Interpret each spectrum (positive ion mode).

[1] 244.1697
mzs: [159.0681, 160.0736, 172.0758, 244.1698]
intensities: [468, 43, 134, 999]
label: ["C10H9NO+•", null, "C11H10NO+", "precursor"]
Interpretation: Ion C16H22NO+, likely [M+H]+ of C16H21NO; structure open. Likely class: Quinolines and derivatives. This scan alone may not settle the call. Estimated probability 0.90. RT 5.2 min.
Candidates for C16H21NO [M+H]+, with the chance of each: HHQ, CCCCCCCc1cc(=O)c2ccccc2[nH]1 (0.44); 2-(5-methylhexyl)-1H-quinolin-4-one, CC(C)CCCCc1cc(=O)c2ccccc2[nH]1 (0.03); something else (0.53)

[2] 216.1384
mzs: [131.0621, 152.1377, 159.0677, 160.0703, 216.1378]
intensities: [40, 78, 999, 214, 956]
label: [null, null, "C10H9NO+•", null, "precursor"]
Interpretation: Tentatively Pseudane V, CCCCCc1cc(=O)c2ccccc2[nH]1 (C14H17NO, [M+H]+). Likely class: Quinolines and derivatives. Estimated probability 0.65. RT 4.2 min.
Candidates for C14H17NO [M+H]+, with the chance of each: Pseudane V, CCCCCc1cc(=O)c2ccccc2[nH]1 (0.65); 2-isopentylquinoline-4-one, CC(C)CCc1cc(=O)c2ccccc2[nH]1 (0.12); something else (0.23)

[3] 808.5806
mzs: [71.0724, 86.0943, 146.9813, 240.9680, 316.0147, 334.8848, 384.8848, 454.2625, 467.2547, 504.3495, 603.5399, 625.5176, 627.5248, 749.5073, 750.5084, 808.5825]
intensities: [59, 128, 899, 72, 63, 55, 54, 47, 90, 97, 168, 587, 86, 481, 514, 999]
label: [null, null, "C2H5NaO4P+", null, null, null, null, null, null, null, null, "C41H69O4+", null, "C41H75NaO8P+", null, "precursor"]
Interpretation: Ion formula C44H84NNaO8P+; adduct and structure open. Likely class: Glycerophospholipids. Estimated probability 0.95. RT 7.1 min.

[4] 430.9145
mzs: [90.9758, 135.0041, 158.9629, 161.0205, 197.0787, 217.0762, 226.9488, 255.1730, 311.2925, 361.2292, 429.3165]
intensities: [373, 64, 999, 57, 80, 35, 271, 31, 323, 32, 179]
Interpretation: Reads as salt cluster ion (C6H6O12Na7+). Estimated probability 0.84. RT 11.7 min.

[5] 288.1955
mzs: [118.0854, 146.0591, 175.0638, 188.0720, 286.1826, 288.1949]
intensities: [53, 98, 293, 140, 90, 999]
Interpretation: Ion formula C18H26NO2+; adduct and structure open. RT 8.3 min.

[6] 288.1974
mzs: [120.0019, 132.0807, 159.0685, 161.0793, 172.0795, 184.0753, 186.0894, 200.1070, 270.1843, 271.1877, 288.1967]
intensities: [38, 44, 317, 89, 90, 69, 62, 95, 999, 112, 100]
label: [null, "C9H10N+", null, null, null, null, null, "C13H14NO+", "C18H24NO+", null, "precursor"]
Interpretation: Tentative composition C18H26NO2+. This scan alone may not settle the call. Estimated probability 0.60. RT 5.0 min.

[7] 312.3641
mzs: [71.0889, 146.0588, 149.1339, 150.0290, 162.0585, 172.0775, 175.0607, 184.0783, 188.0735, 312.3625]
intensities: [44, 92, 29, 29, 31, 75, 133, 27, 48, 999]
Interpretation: Tentative composition C21H46N+. This scan alone may not settle the call. RT 7.5 min.

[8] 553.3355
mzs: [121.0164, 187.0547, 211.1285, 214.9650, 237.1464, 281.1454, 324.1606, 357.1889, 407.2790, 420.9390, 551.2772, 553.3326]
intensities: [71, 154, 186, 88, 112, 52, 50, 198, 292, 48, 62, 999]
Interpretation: Tentative composition C28H50NaO9+. This scan alone may not settle the call. RT 7.7 min.

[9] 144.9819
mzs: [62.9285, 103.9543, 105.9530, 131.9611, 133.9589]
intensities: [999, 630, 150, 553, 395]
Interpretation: Reads as inorganic or metal-containing ion. Estimated probability 0.80. RT 12.1 min.

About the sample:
Source: Pseudomonas aeruginosa
Instrument: impact HD
Material: culture in artificial sputum medium
Medium: dialyzed mucin SCFM2 artificial sputum medium
Strain: nmFLRO1 (non-mucoid clinical isolate)
Time: 48 h
Study: Pseudomonas aeruginosa Strains in dBSM SCFM2
Tags: strains
